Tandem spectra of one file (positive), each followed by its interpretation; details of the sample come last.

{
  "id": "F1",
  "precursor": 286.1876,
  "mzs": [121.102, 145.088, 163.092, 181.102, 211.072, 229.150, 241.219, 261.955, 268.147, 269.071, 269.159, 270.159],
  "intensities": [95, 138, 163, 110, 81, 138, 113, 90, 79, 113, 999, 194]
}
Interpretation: C11H28NO7+; most likely C11H24O7 as [M+NH4]+. No structure assigned. A better scan would help confirm this. Confidence 0.90. Elutes at 1.4 min.
Ranked candidates for C11H24O7 [M+NH4]+: 2-[2-[2,3-bis(2-hydroxyethoxy)propoxy]ethoxy]ethanol, OCCOCCOCC(COCCO)OCCO: 0.12; 1,3-bis[2-(2-hydroxyethoxy)ethoxy]propan-2-ol, OCCOCCOCC(O)COCCOCCO: 0.12; OCCOCC(CO)(COCCO)COCCO: 0.06; COCC(CO)(CO)COCC(CO)(CO)CO: 0.06; other: 0.64
Peaks: 121.102: C9H13+; 269.159: C11H25O7+ loss of NH3

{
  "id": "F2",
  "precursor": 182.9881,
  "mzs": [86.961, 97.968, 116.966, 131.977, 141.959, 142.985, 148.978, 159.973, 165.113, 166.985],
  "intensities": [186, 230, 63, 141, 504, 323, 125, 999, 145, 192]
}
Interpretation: Best ion formula, uncertain: C9H4NaOS+. A better scan would help confirm this. Some main peaks are unassigned, so the spectrum may be mixed. Elutes at 1.4 min.

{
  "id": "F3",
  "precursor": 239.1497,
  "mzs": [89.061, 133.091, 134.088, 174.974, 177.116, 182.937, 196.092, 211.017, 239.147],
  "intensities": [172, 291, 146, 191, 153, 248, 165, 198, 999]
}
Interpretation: Best ion formula, uncertain: C10H23O6+. Elutes at 1.4 min.

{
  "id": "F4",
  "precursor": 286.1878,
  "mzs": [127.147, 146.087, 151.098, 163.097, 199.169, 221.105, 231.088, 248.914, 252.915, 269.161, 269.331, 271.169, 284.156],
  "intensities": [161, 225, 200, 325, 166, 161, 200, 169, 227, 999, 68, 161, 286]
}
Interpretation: Composition C11H28NO7+; not identified further. A better scan would help confirm this. Some main peaks are unassigned, so the spectrum may be mixed. Elutes at 1.5 min.

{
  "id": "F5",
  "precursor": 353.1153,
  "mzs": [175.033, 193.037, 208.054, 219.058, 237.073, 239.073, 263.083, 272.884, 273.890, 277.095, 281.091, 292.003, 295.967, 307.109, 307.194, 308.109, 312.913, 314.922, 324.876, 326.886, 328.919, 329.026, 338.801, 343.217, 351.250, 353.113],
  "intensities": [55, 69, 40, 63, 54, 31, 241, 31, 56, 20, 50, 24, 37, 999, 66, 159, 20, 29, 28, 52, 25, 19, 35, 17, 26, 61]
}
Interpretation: Best ion formula, uncertain: C19H17N2O5+. A better scan would help confirm this. Confidence 0.71. Elutes at 1.5 min.
Peaks: 175.033: C5H7N2O5+; 237.073: C12H13O5+; 263.083: C16H11N2O2+ loss of C3H6O3; 281.091: C16H13N2O3+ loss of C3H4O2; 307.109: C18H15N2O3+ loss of CH2O2; 353.113: C19H17N2O5+ precursor

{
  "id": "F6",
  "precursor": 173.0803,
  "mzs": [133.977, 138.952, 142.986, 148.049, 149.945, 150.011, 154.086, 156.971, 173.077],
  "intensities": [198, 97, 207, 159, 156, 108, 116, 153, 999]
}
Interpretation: Best ion formula, uncertain: C6H14NaO4+. This ion alone may not settle the call. Elutes at 1.3 min.

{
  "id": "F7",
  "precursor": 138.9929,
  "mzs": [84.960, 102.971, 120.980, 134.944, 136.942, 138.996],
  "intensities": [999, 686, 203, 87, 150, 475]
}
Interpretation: Reads as calcium adduct ion (CaCH7O5+). Confidence 0.79. Elutes at 1.5 min.

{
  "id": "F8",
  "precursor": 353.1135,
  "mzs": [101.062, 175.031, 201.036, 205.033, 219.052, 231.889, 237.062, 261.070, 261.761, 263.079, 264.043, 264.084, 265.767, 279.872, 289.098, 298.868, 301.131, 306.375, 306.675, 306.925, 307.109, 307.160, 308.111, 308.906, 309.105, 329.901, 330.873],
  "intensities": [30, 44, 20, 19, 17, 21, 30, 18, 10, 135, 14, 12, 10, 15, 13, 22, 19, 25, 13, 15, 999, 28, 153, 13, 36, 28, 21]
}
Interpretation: Best ion formula, uncertain: C19H17N2O5+. A better scan would help confirm this. Confidence 0.70. Elutes at 1.5 min.
Peaks: 307.109: C18H15N2O3+ loss of CH2O2

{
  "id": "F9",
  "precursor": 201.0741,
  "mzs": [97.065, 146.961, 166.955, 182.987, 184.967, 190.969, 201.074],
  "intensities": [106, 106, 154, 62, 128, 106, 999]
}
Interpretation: Likely inorganic or metal-containing ion. A better scan would help confirm this. Confidence 0.75. Elutes at 1.5 min.

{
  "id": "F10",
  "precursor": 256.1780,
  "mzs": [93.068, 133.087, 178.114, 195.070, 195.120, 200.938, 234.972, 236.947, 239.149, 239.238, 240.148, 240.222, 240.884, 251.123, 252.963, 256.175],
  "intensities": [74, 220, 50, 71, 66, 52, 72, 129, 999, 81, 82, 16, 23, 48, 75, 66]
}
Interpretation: [M+NH4]+ of C10H22O6, probably pentaethylene glycol, OCCOCCOCCOCCOCCO. A better scan would help confirm this. Confidence 0.81. Elutes at 1.4 min.
Ranked candidates for C10H22O6 [M+NH4]+: pentaethylene glycol, OCCOCCOCCOCCOCCO: 0.81; other: 0.19
Peaks: 93.068: C7H9+; 133.087: C6H13O3+ from *CCOCCOCCO; 239.149: C10H23O6+ loss of NH3; 256.175: C10H26NO6+ precursor

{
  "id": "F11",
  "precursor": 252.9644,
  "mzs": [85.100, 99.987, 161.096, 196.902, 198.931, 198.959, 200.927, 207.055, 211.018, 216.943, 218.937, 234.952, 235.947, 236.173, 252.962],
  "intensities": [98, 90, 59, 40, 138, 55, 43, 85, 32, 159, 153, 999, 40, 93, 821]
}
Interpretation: Likely inorganic or metal-containing ion. Confidence 0.80. Elutes at 1.5 min.

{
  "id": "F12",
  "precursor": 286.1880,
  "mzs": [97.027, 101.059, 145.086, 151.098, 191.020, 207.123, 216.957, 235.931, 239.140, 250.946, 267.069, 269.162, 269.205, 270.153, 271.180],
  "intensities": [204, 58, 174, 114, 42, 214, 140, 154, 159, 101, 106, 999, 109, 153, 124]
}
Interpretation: C11H28NO7+; most likely C11H24O7 as [M+NH4]+. No structure assigned. A better scan would help confirm this. Confidence 0.91. Elutes at 1.4 min.
Ranked candidates for C11H24O7 [M+NH4]+: 1,3-bis[2-(2-hydroxyethoxy)ethoxy]propan-2-ol, OCCOCCOCC(O)COCCOCCO: 0.24; OCCOCC(CO)(COCCO)COCCO: 0.09; COCC(O)COCC(O)COCC(O)COC: 0.04; COCC(CO)(CO)COCC(CO)(CO)CO: 0.04; OCCOCCOCCOCC(CO)(CO)CO: 0.03; other: 0.56
Peaks: 97.027: C5H5O2+; 101.059: C5H9O2+; 145.086: C7H13O3+; 151.098: C6H15O4+; 207.123: C9H19O5+ loss of C2H9NO2; 269.162: C11H25O7+ loss of NH3; 270.153: C10H24NO7+ loss of CH4

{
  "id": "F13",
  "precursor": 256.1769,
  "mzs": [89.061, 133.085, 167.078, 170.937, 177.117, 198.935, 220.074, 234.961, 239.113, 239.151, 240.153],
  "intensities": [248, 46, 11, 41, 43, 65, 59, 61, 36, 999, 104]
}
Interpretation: [M+NH4]+ of C10H22O6, probably pentaethylene glycol, OCCOCCOCCOCCOCCO. A better scan would help confirm this. Confidence 0.82. Elutes at 1.5 min.
Ranked candidates for C10H22O6 [M+NH4]+: pentaethylene glycol, OCCOCCOCCOCCOCCO: 0.82; other: 0.18
Peaks: 89.061: C4H9O2+ from *CCOCCO; 133.085: C6H13O3+ from *CCOCCOCCO; 239.151: C10H23O6+ loss of NH3

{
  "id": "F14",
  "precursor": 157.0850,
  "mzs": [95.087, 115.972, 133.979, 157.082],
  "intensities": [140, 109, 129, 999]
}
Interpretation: Best ion formula, uncertain: C6H14NaO3+. A better scan would help confirm this. Elutes at 1.5 min.

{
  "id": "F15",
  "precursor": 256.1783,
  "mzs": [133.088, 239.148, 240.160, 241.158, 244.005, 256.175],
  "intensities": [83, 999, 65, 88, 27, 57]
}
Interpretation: [M+NH4]+ of C10H22O6, probably pentaethylene glycol, OCCOCCOCCOCCOCCO. A better scan would help confirm this. Confidence 0.71. Elutes at 1.4 min.
Ranked candidates for C10H22O6 [M+NH4]+: pentaethylene glycol, OCCOCCOCCOCCOCCO: 0.71; other: 0.29
Peaks: 239.148: C10H23O6+ loss of NH3; 256.175: C10H26NO6+ precursor

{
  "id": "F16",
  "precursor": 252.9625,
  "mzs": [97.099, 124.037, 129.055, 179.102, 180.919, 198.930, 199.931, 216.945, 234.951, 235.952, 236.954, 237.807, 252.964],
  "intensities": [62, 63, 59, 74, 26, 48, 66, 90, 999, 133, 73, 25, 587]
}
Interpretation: Likely inorganic or metal-containing ion. Confidence 0.80. Elutes at 1.5 min.

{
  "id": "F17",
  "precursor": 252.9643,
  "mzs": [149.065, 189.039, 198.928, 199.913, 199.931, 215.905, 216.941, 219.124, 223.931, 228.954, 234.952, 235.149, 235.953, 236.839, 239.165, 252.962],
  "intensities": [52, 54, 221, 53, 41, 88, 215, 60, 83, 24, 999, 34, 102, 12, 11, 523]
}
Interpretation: Likely inorganic or metal-containing ion. Confidence 0.80. Elutes at 1.5 min.

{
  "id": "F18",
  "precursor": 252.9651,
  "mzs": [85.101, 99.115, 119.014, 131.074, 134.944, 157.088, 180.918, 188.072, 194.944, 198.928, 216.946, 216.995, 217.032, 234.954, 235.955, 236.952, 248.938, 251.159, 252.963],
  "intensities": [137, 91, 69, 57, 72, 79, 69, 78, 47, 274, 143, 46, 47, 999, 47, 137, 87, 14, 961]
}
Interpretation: Likely inorganic or metal-containing ion. Confidence 0.80. Elutes at 1.6 min.

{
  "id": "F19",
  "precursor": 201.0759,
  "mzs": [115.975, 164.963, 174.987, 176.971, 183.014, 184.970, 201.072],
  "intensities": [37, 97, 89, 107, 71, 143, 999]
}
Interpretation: Likely inorganic or metal-containing ion. A better scan would help confirm this. Confidence 0.78. Elutes at 1.6 min.

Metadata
Species: Homo sapiens
Instrument: maXis
Extract: ethanol-water 1:1
Method: C18 reverse phase, ESI positive, maXis
Clinical group: healthy
Material: facial skin swab
Study: Shiseido skin samples
MassIVE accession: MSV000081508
